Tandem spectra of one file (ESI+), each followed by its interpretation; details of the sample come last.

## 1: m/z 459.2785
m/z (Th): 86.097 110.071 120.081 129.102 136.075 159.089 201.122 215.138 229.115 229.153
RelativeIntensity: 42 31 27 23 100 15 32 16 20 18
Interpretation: C21H39N4O7+; most likely C21H38N4O7 as [M+H]+. No structure assigned. (p = 0.83). RT 3.2 min.
Peaks: 86.097 = C5H12N+ | 110.071 = C5H8N3+ | 120.081 = C8H10N+ | 129.102 = C6H13N2O+ | 136.075 = C8H10NO+ | 201.122 = C9H17N2O3+ | 215.138 = C10H19N2O3+ | 229.153 = C11H21N2O3+

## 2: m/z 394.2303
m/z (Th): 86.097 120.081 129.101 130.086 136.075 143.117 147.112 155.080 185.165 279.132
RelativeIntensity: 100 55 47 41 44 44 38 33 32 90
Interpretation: Ion formula probably C20H32N3O5+. (p = 0.67). RT 2.9 min.
Peaks: 86.097 = C5H12N+ | 120.081 = C8H10N+ | 129.101 = C6H13N2O+ | 130.086 = C6H12NO2+ | 136.075 = C8H10NO+ | 143.117 = C7H15N2O+ | 147.112 = C6H15N2O2+ | 155.080 = C7H11N2O2+ | 185.165 = C10H21N2O+ | 279.132 = C14H19N2O4+

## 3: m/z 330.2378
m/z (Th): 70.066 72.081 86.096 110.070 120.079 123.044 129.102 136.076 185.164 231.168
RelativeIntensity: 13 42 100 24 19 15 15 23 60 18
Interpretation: C16H32N3O4+; most likely C16H31N3O4 as [M+H]+. No structure assigned. (p = 0.91). RT 3.0 min.
Structure candidates for C16H31N3O4 [M+H]+, most likely first: 0.11 Leu-Val-Val, CC(C)CC(N)C(=O)NC(C(=O)NC(C(=O)O)C(C)C)C(C)C | 0.05 Ile-Val-Val, CCC(C)C(N)C(=O)NC(C(=O)NC(C(=O)O)C(C)C)C(C)C | 0.05 Val-Ile-Val, CCC(C)C(NC(=O)C(N)C(C)C)C(=O)NC(C(=O)O)C(C)C | 0.03 Val-Leu-Val, CC(C)CC(NC(=O)C(N)C(C)C)C(=O)NC(C(=O)O)C(C)C | 0.76 none of these
Peaks: 70.066 = C4H8N+ | 72.081 = C4H10N+ | 86.096 = C5H12N+ | 110.070 = C5H8N3+ | 120.079 = C8H10N+ | 123.044 = C7H7O2+ | 129.102 = C6H13N2O+ | 136.076 = C8H10NO+ | 185.164 = C10H21N2O+ | 231.168 = C11H23N2O3+ (C5H9NO lost)

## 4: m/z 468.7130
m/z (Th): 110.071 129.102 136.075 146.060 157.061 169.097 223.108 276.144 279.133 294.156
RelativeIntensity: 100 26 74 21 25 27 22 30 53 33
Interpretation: Unassigned. RT 3.0 min.

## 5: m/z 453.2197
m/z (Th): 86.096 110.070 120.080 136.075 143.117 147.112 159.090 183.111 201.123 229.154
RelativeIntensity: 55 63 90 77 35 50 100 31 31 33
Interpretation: Fragments with one fitting formula: 86.096 C5H12N+. Possible markers: 86.096 (leucine or isoleucine immonium). RT 3.1 min.

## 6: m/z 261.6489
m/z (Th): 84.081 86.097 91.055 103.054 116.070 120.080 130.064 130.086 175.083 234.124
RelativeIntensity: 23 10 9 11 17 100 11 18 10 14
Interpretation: Unassigned. RT 2.9 min.

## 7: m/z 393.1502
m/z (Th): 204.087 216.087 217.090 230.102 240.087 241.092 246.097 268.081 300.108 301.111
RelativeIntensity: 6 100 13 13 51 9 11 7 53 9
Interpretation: Tentatively COC(=O)NC(C(=O)OC)C(O)Cc1c(C)nc2n(C)c3nc[nH]c3c(=O)n12 (C16H20N6O6, [M+H]+). (p = 0.66). RT 3.0 min.
Structure candidates for C16H20N6O6 [M+H]+, most likely first: 0.66 COC(=O)NC(C(=O)OC)C(O)Cc1c(C)nc2n(C)c3nc[nH]c3c(=O)n12 | 0.03 COC(=O)NC(CC(O)c1c(C)nc2n(C)c3nc[nH]c3c(=O)n12)C(=O)OC (in silico) | 0.31 none of these
Peaks: 300.108 = C14H14N5O3+ (C2H7NO3 lost)

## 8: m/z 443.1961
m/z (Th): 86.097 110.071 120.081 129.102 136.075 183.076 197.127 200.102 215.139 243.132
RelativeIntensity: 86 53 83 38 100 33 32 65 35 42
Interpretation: Fragments with one fitting formula: 86.097 C5H12N+. Possible markers: 86.097 (leucine or isoleucine immonium). RT 3.2 min.

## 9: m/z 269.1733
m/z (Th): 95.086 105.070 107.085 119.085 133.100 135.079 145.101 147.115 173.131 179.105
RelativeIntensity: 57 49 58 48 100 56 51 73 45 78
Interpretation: No confident match or formula. RT 2.9 min.

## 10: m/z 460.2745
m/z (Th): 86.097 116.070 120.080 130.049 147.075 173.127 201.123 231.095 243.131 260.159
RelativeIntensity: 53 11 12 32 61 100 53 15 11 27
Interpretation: C20H38N5O7+; most likely C20H37N5O7 as [M+H]+. No structure assigned. (p = 0.90). RT 3.0 min.
Peaks: 86.097 = C5H12N+ | 116.070 = C5H10NO2+ | 120.080 = C8H10N+ | 130.049 = C5H8NO3+ | 147.075 = C5H11N2O3+ | 173.127 = C8H17N2O2+ | 201.123 = C9H17N2O3+ | 231.095 = C9H15N2O5+ | 260.159 = C11H22N3O4+

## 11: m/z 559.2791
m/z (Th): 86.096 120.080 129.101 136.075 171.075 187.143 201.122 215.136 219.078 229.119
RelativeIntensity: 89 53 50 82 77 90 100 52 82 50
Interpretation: Fragments with one fitting formula: 86.096 C5H12N+. Possible markers: 86.096 (leucine or isoleucine immonium). RT 3.2 min.

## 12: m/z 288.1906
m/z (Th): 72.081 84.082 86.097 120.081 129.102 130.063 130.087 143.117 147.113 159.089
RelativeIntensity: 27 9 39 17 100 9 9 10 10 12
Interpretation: Ion formula probably C13H26N3O4+. (p = 0.54). RT 2.8 min.
Structure candidates for C13H25N3O4 [M+H]+, most likely first: 0.16 Gly-Val-Ile, CCC(C)C(NC(=O)C(NC(=O)CN)C(C)C)C(=O)O | 0.05 Gly-Val-Leu, CC(C)CC(NC(=O)C(NC(=O)CN)C(C)C)C(=O)O | 0.05 Gly-Ile-Val, CCC(C)C(NC(=O)CN)C(=O)NC(C(=O)O)C(C)C | 0.74 none of these
Peaks: 72.081 = C4H10N+ | 84.082 = C5H10N+ | 86.097 = C5H12N+ | 120.081 = C8H10N+ | 129.102 = C6H13N2O+ | 130.063 = C9H8N+ | 130.087 = C6H12NO2+ | 143.117 = C7H15N2O+ | 147.113 = C6H15N2O2+ | 159.089 = C10H11N2+

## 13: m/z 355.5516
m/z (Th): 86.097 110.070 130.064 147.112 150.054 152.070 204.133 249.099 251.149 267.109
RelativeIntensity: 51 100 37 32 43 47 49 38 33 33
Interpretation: Fragments with one fitting formula: 86.097 C5H12N+. Possible markers: 86.097 (leucine or isoleucine immonium). RT 3.2 min.

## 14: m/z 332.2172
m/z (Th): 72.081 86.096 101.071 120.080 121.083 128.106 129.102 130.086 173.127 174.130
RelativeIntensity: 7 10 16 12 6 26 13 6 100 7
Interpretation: C15H30N3O5+; most likely C15H29N3O5 as [M+H]+. No structure assigned. (p = 0.97). RT 2.7 min.
Structure candidates for C15H29N3O5 [M+H]+, most likely first: 0.19 Thr-Val-Ile, CCC(C)C(NC(=O)C(NC(=O)C(N)C(C)O)C(C)C)C(=O)O | 0.17 Thr-Val-Leu, CC(C)CC(NC(=O)C(NC(=O)C(N)C(C)O)C(C)C)C(=O)O | 0.64 none of these
Peaks: 72.081 = C4H10N+ | 86.096 = C5H12N+ | 101.071 = C4H9N2O+ | 120.080 = C8H10N+ | 128.106 = C7H14NO+ | 129.102 = C6H13N2O+ | 130.086 = C6H12NO2+ | 173.127 = C8H17N2O2+

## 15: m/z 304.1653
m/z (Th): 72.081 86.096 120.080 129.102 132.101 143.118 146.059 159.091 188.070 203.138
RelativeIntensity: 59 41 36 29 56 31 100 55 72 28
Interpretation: Likely Val-trp, CC(C)C(N)C(=O)NC(Cc1c[nH]c2ccccc12)C(=O)O or a close isomer (C16H21N3O3, [M+H]+). Likely class: Carboxylic acids and derivatives. This scan alone may not settle the call. (p = 0.78). RT 2.9 min.
Structure candidates for C16H21N3O3 [M+H]+, most likely first: 0.30 tryptophylvaline, CC(C)C(NC(=O)C(N)Cc1c[nH]c2ccccc12)C(=O)O | 0.24 Val-trp, CC(C)C(N)C(=O)NC(Cc1c[nH]c2ccccc12)C(=O)O | 0.04 2-(2-aminopentanoylamino)-3-(1H-indol-3-yl)propanoic acid, CCCC(N)C(=O)NC(Cc1c[nH]c2ccccc12)C(=O)O | 0.42 none of these
Peaks: 72.081 = C4H10N+ | 86.096 = C5H12N+ | 120.080 = C8H10N+ | 129.102 = C6H13N2O+ | 132.101 = C6H14NO2+ | 143.118 = C7H15N2O+ | 146.059 = C9H8NO+ | 159.091 = C10H11N2+ | 188.070 = C11H10NO2+

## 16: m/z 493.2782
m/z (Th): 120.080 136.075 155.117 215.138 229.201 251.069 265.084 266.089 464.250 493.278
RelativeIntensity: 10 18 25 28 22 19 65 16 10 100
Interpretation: [M+H]+ of C28H36N4O4; a weak lead is O=C1CC2NCCCNCCCCN(CCCN1)C(=O)C1c3c(cccc32)OC1c1ccc(O)cc1 or something close to it. (p = 0.50). RT 3.2 min.
Structure candidates for C28H36N4O4 [M+H]+, most likely first: 0.27 O=C1C2c3cc(ccc3OC2c2ccc(O)cc2)C2CC(O)=NCCCN1CCCCNCCCN2 | 0.15 O=C1CC2NCCCNCCCCN(CCCN1)C(=O)C=Cc1ccc(O)c(c1)Oc1ccc2cc1 | 0.14 O=C1CC2NCCCNCCCCN(CCCN1)C(=O)C1c3c(cccc32)OC1c1ccc(O)cc1 | 0.44 none of these
Peaks: 120.080 = C8H10N+ | 136.075 = C8H10NO+ | 155.117 = C8H15N2O+ | 215.138 = C10H19N2O3+ | 229.201 = C11H25N4O+ | 251.069 = C16H11O3+ | 265.084 = C17H13O3+ | 464.250 = C27H34N3O4+ (CH3N lost) | 493.278 = precursor

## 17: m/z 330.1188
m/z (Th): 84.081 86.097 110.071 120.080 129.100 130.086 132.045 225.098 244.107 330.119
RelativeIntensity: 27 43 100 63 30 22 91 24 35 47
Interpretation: Ion formula probably C15H16N5O4+. This scan alone may not settle the call. (p = 0.74). RT 2.8 min.
Peaks: 84.081 = C5H10N+ | 110.071 = C5H8N3+ | 120.080 = C8H10N+ | 132.045 = C8H6NO+ | 225.098 = C9H13N4O3+ | 244.107 = C13H14N3O2+ (C2H2N2O2 lost) | 330.119 = precursor

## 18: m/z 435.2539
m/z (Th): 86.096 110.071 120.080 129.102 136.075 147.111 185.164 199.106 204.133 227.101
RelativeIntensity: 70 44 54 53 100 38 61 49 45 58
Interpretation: Fragments with one fitting formula: 86.096 C5H12N+. Possible markers: 86.096 (leucine or isoleucine immonium). RT 3.1 min.

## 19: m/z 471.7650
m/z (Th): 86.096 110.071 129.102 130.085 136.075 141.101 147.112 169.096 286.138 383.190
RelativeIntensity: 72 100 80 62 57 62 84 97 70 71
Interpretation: Fragments with one fitting formula: 86.096 C5H12N+. Possible markers: 86.096 (leucine or isoleucine immonium). RT 3.0 min.

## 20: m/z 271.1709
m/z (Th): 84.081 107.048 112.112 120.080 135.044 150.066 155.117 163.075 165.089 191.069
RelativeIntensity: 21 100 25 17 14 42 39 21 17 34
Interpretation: Fragments with one fitting formula: 112.112 C7H14N+, 84.081 C5H10N+. Possible markers: 84.081 (lysine or pipecolate immonium). RT 3.1 min.

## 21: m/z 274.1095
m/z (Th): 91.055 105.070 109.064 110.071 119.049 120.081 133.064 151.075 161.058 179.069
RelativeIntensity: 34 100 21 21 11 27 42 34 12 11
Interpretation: Formula candidates: C12H20NO4S+, score 0.83. Top candidate: [M+H]+ of C12H19NO4S. Assuming C12H20NO4S+: fragments: 179.069 C10H11O3+, 161.058 C10H9O2+, 151.075 C9H11O2+, 133.064 C9H9O+, 120.081 C8H10N+, 119.049 C8H7O+, 109.064 C7H9O+, 105.070 C8H9+, 91.055 C7H7+. RT 2.8 min.

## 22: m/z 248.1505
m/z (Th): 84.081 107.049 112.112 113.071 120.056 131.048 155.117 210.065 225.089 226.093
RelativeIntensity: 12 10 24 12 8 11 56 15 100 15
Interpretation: Fragments with one fitting formula: 112.112 C7H14N+, 84.081 C5H10N+. RT 3.1 min.

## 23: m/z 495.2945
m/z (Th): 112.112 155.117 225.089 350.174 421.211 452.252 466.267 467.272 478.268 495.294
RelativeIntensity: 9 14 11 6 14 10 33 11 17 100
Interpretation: C28H39N4O4+; most likely C28H38N4O4 as [M+H]+. No structure assigned. (p = 0.76). RT 3.1 min.
Structure candidates for C28H38N4O4 [M+H]+, most likely first: 0.17 O=C1CC2NCCCNCCCCN(CCCN1)C(=O)CCc1ccc(O)c(c1)Oc1ccc2cc1 (in silico) | 0.83 none of these
Peaks: 112.112 = C7H14N+ | 155.117 = C8H15N2O+ | 225.089 = C15H13O2+ | 350.174 = C22H24NO3+ | 421.211 = C25H29N2O4+ (C3H10N2 lost) | 452.252 = C26H34N3O4+ (C2H5N lost) | 466.267 = C27H36N3O4+ (CH3N lost) | 478.268 = C28H36N3O4+ (NH3 lost) | 495.294 = precursor

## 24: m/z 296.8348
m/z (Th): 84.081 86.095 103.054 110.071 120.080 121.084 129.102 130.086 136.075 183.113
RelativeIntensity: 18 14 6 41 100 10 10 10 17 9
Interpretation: Fragments with one fitting formula: 86.095 C5H12N+, 84.081 C5H10N+. Possible markers: 84.081 (lysine or pipecolate immonium). RT 2.8 min.

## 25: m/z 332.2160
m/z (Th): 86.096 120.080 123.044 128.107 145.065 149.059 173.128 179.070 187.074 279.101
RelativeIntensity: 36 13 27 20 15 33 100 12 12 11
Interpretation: [M+H]+ of C15H29N3O5; a weak lead is Ser-Ile-Ile, CCC(C)C(NC(=O)C(NC(=O)C(N)CO)C(C)CC)C(=O)O or something close to it. (p = 0.51). RT 3.2 min.
Structure candidates for C15H29N3O5 [M+H]+, most likely first: 0.08 Ser-Ile-Ile, CCC(C)C(NC(=O)C(NC(=O)C(N)CO)C(C)CC)C(=O)O | 0.04 Ser-Leu-Leu, CC(C)CC(NC(=O)C(CC(C)C)NC(=O)C(N)CO)C(=O)O | 0.03 Ser-Ile-Leu, CCC(C)C(NC(=O)C(N)CO)C(=O)NC(CC(C)C)C(=O)O | 0.85 none of these
Peaks: 86.096 = C5H12N+ | 120.080 = C8H10N+ | 123.044 = C7H7O2+ | 128.107 = C7H14NO+ | 145.065 = C10H9O+ | 149.059 = C9H9O2+ | 173.128 = C8H17N2O2+ | 179.070 = C10H11O3+

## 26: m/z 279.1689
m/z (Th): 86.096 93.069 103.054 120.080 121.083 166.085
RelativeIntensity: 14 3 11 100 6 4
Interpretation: Ion formula probably C15H23N2O3+. This scan alone may not settle the call. (p = 0.88). RT 3.2 min.
Peaks: 86.096 = C5H12N+ | 103.054 = C8H7+ | 120.080 = C8H10N+ | 166.085 = C9H12NO2+

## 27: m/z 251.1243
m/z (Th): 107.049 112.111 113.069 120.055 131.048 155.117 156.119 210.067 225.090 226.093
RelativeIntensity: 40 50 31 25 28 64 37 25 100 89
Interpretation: Fragments with one fitting formula: 112.111 C7H14N+. RT 3.1 min.

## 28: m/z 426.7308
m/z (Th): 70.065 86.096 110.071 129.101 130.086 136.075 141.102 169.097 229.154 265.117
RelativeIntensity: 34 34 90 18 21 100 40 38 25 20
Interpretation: Fragments with one fitting formula: 86.096 C5H12N+, 70.065 C4H8N+. Possible markers: 86.096 (leucine or isoleucine immonium), 70.065 (proline immonium). RT 3.0 min.

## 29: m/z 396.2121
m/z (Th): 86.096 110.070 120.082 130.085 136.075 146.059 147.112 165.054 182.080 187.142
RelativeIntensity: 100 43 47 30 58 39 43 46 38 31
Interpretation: Ion formula probably C17H31N3NaO6+. This ion alone may not settle the call. (p = 0.52). RT 2.9 min.
Peaks: 86.096 = C5H12N+ | 120.082 = C8H10N+ | 130.085 = C6H12NO2+ | 136.075 = C8H10NO+ | 146.059 = C9H8NO+ | 165.054 = C9H9O3+ | 182.080 = C9H12NO3+ | 187.142 = C9H19N2O2+

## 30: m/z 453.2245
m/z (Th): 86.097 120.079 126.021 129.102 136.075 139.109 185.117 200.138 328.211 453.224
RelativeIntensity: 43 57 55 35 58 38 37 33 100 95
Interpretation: Fragments with one fitting formula: 86.097 C5H12N+. Possible markers: 86.097 (leucine or isoleucine immonium). RT 3.2 min.

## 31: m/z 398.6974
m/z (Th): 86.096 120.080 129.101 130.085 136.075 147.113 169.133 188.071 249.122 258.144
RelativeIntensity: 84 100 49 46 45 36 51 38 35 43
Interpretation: Fragments with one fitting formula: 86.096 C5H12N+. Possible markers: 86.096 (leucine or isoleucine immonium). RT 3.1 min.

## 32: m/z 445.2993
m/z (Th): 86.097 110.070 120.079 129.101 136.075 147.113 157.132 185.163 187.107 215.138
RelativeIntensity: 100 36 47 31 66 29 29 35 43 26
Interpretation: Fragments with one fitting formula: 86.097 C5H12N+. Possible markers: 86.097 (leucine or isoleucine immonium). RT 3.1 min.

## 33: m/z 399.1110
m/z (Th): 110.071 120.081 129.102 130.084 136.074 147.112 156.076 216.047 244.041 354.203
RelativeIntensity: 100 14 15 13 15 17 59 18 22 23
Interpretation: No annotation. RT 2.7 min.

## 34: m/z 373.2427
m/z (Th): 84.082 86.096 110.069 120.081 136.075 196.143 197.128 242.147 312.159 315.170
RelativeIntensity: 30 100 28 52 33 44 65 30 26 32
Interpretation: C17H33N4O5+; most likely C17H32N4O5 as [M+H]+. No structure assigned. This scan alone may not settle the call. (p = 0.92). RT 3.2 min.
Peaks: 84.082 = C5H10N+ | 86.096 = C5H12N+ | 110.069 = C5H8N3+ | 120.081 = C8H10N+ | 136.075 = C8H10NO+ | 196.143 = C10H18N3O+ | 197.128 = C10H17N2O2+ | 242.147 = C11H20N3O3+

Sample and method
Organism: Mus musculus
Instrument: maXis
Preparation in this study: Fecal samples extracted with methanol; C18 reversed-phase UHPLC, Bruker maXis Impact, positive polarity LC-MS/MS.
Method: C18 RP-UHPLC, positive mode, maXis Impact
Material: feces
Extract: methanol
Title: SEED Mouse Fecal
Keywords: mouse, fecal, SEED
